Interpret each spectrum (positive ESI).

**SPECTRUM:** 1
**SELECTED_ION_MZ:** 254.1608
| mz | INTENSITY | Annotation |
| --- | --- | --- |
| 60.045 | 204 | C2H6NO+ (loss of C9H14N4O) |
| 70.065 | 165 | C4H8N+ (loss of C7H12N4O2) |
| 104.058 | 122 |  |
| 110.071 | 734 | C5H8N3+ (loss of C6H12N2O2) |
| 120.081 | 585 | C8H10N+ (loss of C3H10N4O2) |
| 121.084 | 1000 |  |
| 125.071 | 151 | C6H9N2O+ (loss of C5H11N3O) |
| 164.118 | 152 | C9H14N3+ (loss of C2H6N2O2) |
| 195.112 | 93 | C10H15N2O2+ (loss of CH5N3) |
| 209.130 | 125 |  |
| 241.907 | 80 |  |
-> Ion formula probably C11H20N5O2+. This spectrum alone may not be enough to confirm it. The spectrum may be mixed. Eluted at 7.6 min. Collision energy 50.
Ranked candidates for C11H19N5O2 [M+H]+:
Verpacamide A, NC(N)=NCCCC1NC(=O)C2CCCN2C1=O, p=0.41
something else, p=0.59

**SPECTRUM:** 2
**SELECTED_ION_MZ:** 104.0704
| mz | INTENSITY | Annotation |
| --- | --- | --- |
| 43.018 | 75 | C2H3O+ (loss of C2H7NO) |
| 45.033 | 75 | C2H5O+ (loss of C2H5NO) |
| 49.927 | 24 |  |
| 56.049 | 852 | C3H6N+ (loss of CH4O2) |
| 57.034 | 29 |  |
| 58.065 | 322 | C3H8N+ (loss of CH2O2) |
| 61.011 | 1000 |  |
| 69.033 | 99 | C4H5O+ (loss of H2O + NH3) |
| 86.060 | 86 | C4H8NO+ (loss of H2O) |
| 87.044 | 289 | C4H7O2+ (loss of NH3) |
| 104.070 | 65 | C4H10NO2+ precursor |
-> Likely formula C4H9NO2 ([M+H]+, ion C4H10NO2+). Eluted at 7.6 min. Collision energy 50.
Ranked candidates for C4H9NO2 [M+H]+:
(3-aminooxetan-3-yl)methanol, NC1(CO)COC1, p=0.11
something else, p=0.89

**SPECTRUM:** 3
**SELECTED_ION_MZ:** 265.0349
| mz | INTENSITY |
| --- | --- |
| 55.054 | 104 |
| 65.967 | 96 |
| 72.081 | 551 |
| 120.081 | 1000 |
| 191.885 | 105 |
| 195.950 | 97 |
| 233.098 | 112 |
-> Fragments with one fitting formula: 55.054 C4H7+. No formula scored well. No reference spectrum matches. Eluted at 7.6 min. Collision energy 50.

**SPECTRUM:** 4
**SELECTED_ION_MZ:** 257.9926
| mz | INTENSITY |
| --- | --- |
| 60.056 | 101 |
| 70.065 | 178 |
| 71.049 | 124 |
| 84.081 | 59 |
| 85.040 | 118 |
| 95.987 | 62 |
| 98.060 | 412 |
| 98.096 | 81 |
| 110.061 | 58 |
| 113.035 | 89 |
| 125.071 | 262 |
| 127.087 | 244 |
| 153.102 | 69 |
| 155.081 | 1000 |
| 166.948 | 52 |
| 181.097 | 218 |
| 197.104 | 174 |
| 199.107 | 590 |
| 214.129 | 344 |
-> No formula scored well. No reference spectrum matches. The spectrum may be mixed. Eluted at 7.6 min. Collision energy 50.

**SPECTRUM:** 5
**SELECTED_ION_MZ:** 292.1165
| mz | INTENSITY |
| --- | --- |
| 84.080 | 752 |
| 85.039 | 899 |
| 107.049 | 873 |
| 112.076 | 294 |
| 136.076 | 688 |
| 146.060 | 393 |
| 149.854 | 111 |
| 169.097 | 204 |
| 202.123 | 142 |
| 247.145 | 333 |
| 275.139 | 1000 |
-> Neutral losses: C6H10O4 to 146.060. Fragments with one fitting formula: 169.097 C8H13N2O2+, 136.076 C8H10NO+, 112.076 C6H10NO+, 107.049 C7H7O+, 85.039 C3H5N2O+, 84.080 C5H10N+. Often a marker: 136.076 (tyrosine immonium), 84.080 (lysine or pipecolate immonium); isomers are possible. No formula scored well. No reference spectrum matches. Eluted at 7.6 min. Collision energy 50.

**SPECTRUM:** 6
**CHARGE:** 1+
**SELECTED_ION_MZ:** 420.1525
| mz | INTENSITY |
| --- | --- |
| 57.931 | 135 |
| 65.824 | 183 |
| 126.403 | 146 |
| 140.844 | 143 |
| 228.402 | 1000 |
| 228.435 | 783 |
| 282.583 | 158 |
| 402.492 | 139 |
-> Ion formula C18H27KN3O6+; adduct and structure open. This ion alone may not settle the call. Much of the strong signal is not assigned to this ion. Eluted at 7.6 min. Collision energy 50.

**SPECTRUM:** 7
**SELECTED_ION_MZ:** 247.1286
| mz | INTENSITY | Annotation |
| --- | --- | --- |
| 70.065 | 1000 | C4H8N+ (loss of C6H11NO5) |
| 86.096 | 707 | C5H12N+ (loss of C5H7NO5) |
| 102.850 | 74 |  |
| 111.859 | 78 |  |
| 158.059 | 113 | C10H8NO+ (loss of H11NO4) |
-> Ion formula probably C10H19N2O5+. Eluted at 7.6 min. Collision energy 50.
Ranked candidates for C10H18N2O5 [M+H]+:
beta-Asp-Ile, CCC(C)C(NC(=O)CC(N)C(=O)O)C(=O)O, p=0.28
something else, p=0.72

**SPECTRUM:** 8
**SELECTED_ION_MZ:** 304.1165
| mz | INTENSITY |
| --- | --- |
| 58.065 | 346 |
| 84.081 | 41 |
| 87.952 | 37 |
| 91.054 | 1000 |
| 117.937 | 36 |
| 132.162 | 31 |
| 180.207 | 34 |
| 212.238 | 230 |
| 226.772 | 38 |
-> Fragments with one fitting formula: 91.054 C7H7+, 58.065 C3H8N+. Often a marker: 91.054 (benzyl or tropylium); isomers are possible. No formula scored well. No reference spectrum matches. The spectrum may be mixed. Eluted at 7.6 min. Collision energy 50.

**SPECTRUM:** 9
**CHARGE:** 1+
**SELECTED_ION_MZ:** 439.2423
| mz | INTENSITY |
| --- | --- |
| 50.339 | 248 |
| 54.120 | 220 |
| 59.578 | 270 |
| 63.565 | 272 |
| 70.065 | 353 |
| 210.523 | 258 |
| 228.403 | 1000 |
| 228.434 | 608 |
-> Ion formula C18H36KN6O4+; adduct and structure open. This ion alone may not settle the call. Much of the strong signal is not assigned to this ion. Eluted at 7.6 min. Collision energy 50.

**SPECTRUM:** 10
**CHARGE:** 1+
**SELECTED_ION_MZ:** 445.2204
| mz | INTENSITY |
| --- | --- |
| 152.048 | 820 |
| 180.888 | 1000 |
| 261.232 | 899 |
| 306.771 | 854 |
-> Ion formula C21H34KN4O4+; adduct and structure open. This ion alone may not settle the call. Much of the strong signal is not assigned to this ion. Eluted at 7.6 min. Collision energy 50.

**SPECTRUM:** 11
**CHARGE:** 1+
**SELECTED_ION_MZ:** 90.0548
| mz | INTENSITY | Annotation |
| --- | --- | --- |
| 44.049 | 1000 | C2H6N+ (loss of CH2O2) |
| 48.444 | 33 |  |
| 56.716 | 36 |  |
| 75.925 | 32 |  |
| 87.373 | 40 |  |
-> Likely formula C3H7NO2 ([M+H]+, ion C3H8NO2+). This scan alone may not settle the call. Eluted at 7.6 min. Collision energy 50.
Ranked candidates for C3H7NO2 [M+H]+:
Alanine, CC(N)C(=O)O, p=0.31
Sarcosine, CNCC(=O)O, p=0.03
beta-Alanine, NCCC(=O)O, p=0.03
something else, p=0.63

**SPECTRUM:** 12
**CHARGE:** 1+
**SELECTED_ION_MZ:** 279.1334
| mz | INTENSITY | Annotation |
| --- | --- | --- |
| 50.285 | 15 |  |
| 57.153 | 14 |  |
| 63.836 | 14 |  |
| 70.065 | 1000 | C4H8N+ |
| 70.579 | 16 |  |
| 71.068 | 383 |  |
| 83.678 | 14 |  |
| 97.715 | 13 |  |
| 114.441 | 14 |  |
| 129.679 | 15 |  |
| 228.402 | 45 |  |
| 228.433 | 54 |  |
| 231.726 | 15 |  |
-> Likely formula C14H18N2O4 ([M+H]+, ion C14H19N2O4+). Likely class: Carboxylic acids and derivatives. Eluted at 7.6 min. Collision energy 50.
Ranked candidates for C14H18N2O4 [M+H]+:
prolyltyrosine, O=C(O)C(Cc1ccc(O)cc1)NC(=O)C1CCCN1, p=0.27
something else, p=0.73

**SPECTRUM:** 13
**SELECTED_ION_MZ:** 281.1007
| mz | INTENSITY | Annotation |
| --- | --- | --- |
| 70.065 | 1000 | C4H8N+ |
| 71.068 | 343 |  |
| 72.081 | 332 | C4H10N+ |
| 95.061 | 97 | C5H7N2+ (loss of C8H7N2NaO2) |
| 98.060 | 137 | C5H8NO+ (loss of C8H6N3NaO) |
| 110.072 | 146 | C5H8N3+ (loss of C8H6NNaO2) |
| 136.076 | 181 | C8H10NO+ (loss of C5H4N3NaO) |
-> Likely formula C13H14N4O2 ([M+Na]+, ion C13H14N4NaO2+). This scan alone may not settle the call. Eluted at 7.7 min. Collision energy 50.
Ranked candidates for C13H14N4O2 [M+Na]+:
1-[2-(dimethylamino)ethyl]chromeno[3,4-d]triazol-4-one, CN(C)CCn1nnc2c(=O)oc3ccccc3c21, p=0.34
something else, p=0.66

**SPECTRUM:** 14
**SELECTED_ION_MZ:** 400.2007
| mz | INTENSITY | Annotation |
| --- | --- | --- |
| 56.049 | 108 | C3H6N+ |
| 61.011 | 44 | C2H5S+ |
| 70.065 | 178 | C4H8N+ |
| 83.060 | 77 | C4H7N2+ |
| 84.081 | 69 | C5H10N+ |
| 95.061 | 52 | C5H7N2+ |
| 110.071 | 1000 | C5H8N3+ |
| 127.086 | 63 | C6H11N2O+ |
| 148.088 | 96 | C8H10N3+ |
| 166.061 | 137 | C7H8N3O2+ |
| 178.134 | 57 | C10H16N3+ |
| 196.091 | 43 |  |
| 241.113 | 57 |  |
| 269.107 | 99 | C11H17N4O2S+ (loss of C6H13NO2) |
| 269.160 | 116 | C12H21N4O3+ (loss of C5H9NOS) |
-> [M+H]+ of C17H29N5O4S; a weak lead is CSCCC(N)C(=O)NC(Cc1cnc[nH]1)C(=O)NC(CC(C)C)C(=O)O or something close to it. Eluted at 7.6 min. Collision energy 50.
Ranked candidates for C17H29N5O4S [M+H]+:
CCC(C)C(NC(=O)C(Cc1cnc[nH]1)NC(=O)C(N)CCSC)C(=O)O, p=0.07
CSCCC(N)C(=O)NC(Cc1cnc[nH]1)C(=O)NC(CC(C)C)C(=O)O, p=0.06
something else, p=0.87

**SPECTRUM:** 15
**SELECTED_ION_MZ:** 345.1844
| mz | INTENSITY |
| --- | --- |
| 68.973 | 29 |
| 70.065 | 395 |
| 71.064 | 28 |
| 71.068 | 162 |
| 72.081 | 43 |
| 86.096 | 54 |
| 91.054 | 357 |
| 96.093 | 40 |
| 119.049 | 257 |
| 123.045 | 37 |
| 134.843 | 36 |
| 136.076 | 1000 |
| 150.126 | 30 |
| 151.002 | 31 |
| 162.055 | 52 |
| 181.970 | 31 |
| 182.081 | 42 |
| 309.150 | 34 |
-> Likely formula C15H25N3O6 ([M+H]+, ion C15H26N3O6+). The selected precursor is its M+1 isotope peak. The spectrum may be mixed. Eluted at 7.6 min. Collision energy 50.

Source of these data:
Acquired on: Thermo Orbitrap Exploris 240
Sample: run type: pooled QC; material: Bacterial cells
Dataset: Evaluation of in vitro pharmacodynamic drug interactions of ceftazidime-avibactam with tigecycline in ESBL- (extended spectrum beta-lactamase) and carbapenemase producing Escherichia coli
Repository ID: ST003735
